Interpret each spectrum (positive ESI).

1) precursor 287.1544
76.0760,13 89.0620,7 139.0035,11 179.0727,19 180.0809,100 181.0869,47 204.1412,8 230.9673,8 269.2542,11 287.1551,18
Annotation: Likely formula C20H18N2 ([M+H]+, ion C20H19N2+). RT 5.3 min.
Assigned peaks: 287.1551 = C20H19N2+ precursor; 180.0809 = C13H10N+ (loss of C7H9N); 179.0727 = C13H9N+•

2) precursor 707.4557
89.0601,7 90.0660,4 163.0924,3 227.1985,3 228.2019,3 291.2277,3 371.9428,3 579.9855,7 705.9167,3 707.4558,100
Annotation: Low-mass fragments fit 89.0601 C4H9O2+. Possible markers: 89.0601 (polyethylene glycol unit). RT 5.4 min.

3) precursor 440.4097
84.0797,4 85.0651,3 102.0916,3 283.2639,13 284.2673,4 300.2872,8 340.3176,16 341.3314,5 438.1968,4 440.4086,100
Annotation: Low-mass fragments fit 102.0916 C5H12NO+, 85.0651 C5H9O+, 84.0797 C5H10N+. Possible markers: 84.0797 (lysine or pipecolate immonium). RT 5.4 min.

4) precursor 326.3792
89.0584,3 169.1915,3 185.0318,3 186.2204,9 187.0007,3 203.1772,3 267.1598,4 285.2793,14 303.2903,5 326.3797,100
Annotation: Tentative composition C22H48N+. This scan alone may not settle the call. RT 5.5 min.

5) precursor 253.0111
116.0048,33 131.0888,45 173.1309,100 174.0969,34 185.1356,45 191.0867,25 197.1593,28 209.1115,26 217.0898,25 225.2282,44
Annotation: Not annotated. RT 5.5 min.

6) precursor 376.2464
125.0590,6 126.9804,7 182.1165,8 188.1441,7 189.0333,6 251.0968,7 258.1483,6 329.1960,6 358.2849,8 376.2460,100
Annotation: Unassigned. RT 5.7 min.

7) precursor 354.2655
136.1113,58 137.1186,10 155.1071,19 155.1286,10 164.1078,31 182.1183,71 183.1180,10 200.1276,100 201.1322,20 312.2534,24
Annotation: Likely formula C20H35NO4 ([M+H]+, ion C20H36NO4+). This scan alone may not settle the call. RT 5.8 min.
Assigned peaks: 312.2534 = C18H34NO3+ (loss of C2H2O); 200.1276 = C10H18NO3+ (loss of C10H18O); 182.1183 = C10H16NO2+ (loss of C10H20O2); 164.1078 = C10H14NO+ (loss of C10H22O3); 155.1071 = C9H15O2+ (loss of C11H21NO2); 136.1113 = C9H14N+

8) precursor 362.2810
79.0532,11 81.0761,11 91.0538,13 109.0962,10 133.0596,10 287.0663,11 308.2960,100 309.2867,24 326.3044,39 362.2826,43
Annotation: Neutral losses: HCl to 326.3044. Low-mass fragments fit 91.0538 C7H7+. Ranked ion formulas (unconfirmed): C20H41ClNO2+, score 0.08. RT 5.8 min.

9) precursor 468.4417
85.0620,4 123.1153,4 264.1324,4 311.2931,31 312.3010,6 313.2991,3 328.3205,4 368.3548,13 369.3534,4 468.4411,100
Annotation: Tentative composition C29H58NO3+. RT 6.0 min.
Candidates for C29H57NO3 [M+H]+, with the chance of each: CCCCCCCCCCCCCCCCCC(=O)OCCN1C(C)(C)CC(O)CC1(C)C, p=0.15; other, p=0.85
Assigned peaks: 468.4411 = C29H58NO3+ precursor; 369.3534 = C27H45+ (loss of C2H13NO3); 328.3205 = C20H42NO2+ (loss of C9H16O); 311.2931 = C20H39O2+ (loss of C9H19NO)

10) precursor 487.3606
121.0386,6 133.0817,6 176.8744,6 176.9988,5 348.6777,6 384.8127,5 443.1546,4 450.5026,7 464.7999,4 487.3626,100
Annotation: Ion formula C25H52NaO7+; adduct and structure open. This ion alone may not settle the call. RT 6.0 min.

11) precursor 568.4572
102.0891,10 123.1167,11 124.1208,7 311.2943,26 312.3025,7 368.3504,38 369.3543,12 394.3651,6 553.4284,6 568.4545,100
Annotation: Low-mass fragments fit 123.1167 C9H15+. RT 6.1 min.

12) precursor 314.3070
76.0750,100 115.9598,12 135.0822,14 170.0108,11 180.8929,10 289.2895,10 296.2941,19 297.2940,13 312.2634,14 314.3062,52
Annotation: Tentative composition C19H40NO2+. RT 6.1 min.
Candidates for C19H39NO2 [M+H]+, with the chance of each: R-Palmitoyl-(2-methyl) Ethanolamide, CCCCCCCCCCCCCCCC(=O)NCC(C)O, p=0.18; other, p=0.82
Assigned peaks: 314.3062 = C19H40NO2+ precursor; 296.2941 = C19H38NO+ (loss of H2O); 76.0750 = C3H10NO+

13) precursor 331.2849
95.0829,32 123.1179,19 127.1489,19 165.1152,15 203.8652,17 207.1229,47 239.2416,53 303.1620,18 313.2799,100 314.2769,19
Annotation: Ion formula C19H39O4+; adduct and structure open. Much of the strong signal is not assigned to this ion. RT 6.4 min.

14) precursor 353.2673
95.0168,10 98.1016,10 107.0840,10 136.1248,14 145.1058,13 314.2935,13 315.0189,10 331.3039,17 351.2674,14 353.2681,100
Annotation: Ion formula C19H38NaO4+; adduct and structure open. This ion alone may not settle the call. RT 6.4 min.

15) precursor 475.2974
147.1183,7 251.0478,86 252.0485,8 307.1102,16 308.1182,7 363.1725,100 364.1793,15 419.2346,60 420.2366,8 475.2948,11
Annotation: Likely formula C28H43O4P ([M+H]+, ion C28H44O4P+). RT 6.5 min.
Candidates for C28H43O4P [M+H]+, with the chance of each: bis(2,4-ditert-butylphenyl) hydrogen phosphate, CC(C)(C)c1ccc(OP(=O)(O)Oc2ccc(C(C)(C)C)cc2C(C)(C)C)c(C(C)(C)C)c1, p=0.30; bis(2,6-ditert-butylphenyl) hydrogen phosphate, CC(C)(C)c1cccc(C(C)(C)C)c1OP(=O)(O)Oc1c(C(C)(C)C)cccc1C(C)(C)C, p=0.07; CC(C)(C)CC(C)(C)c1ccc(OP(=O)(O)Oc2ccc(C(C)(C)CC(C)(C)C)cc2)cc1, p=0.04; bis(3,5-ditert-butylphenyl) hydrogen phosphate, CC(C)(C)c1cc(OP(=O)(O)Oc2cc(C(C)(C)C)cc(C(C)(C)C)c2)cc(C(C)(C)C)c1, p=0.03; other, p=0.56
Assigned peaks: 475.2948 = C28H44O4P+ precursor; 419.2346 = C24H36O4P+ (loss of C4H8); 364.1793 = C20H29O4P+•; 363.1725 = C20H28O4P+ (loss of C8H16); 307.1102 = C16H20O4P+ (loss of C12H24)

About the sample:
Acquired on: maXis
This injection: run type: blank
Data set: AMG 500 09202016
Tags: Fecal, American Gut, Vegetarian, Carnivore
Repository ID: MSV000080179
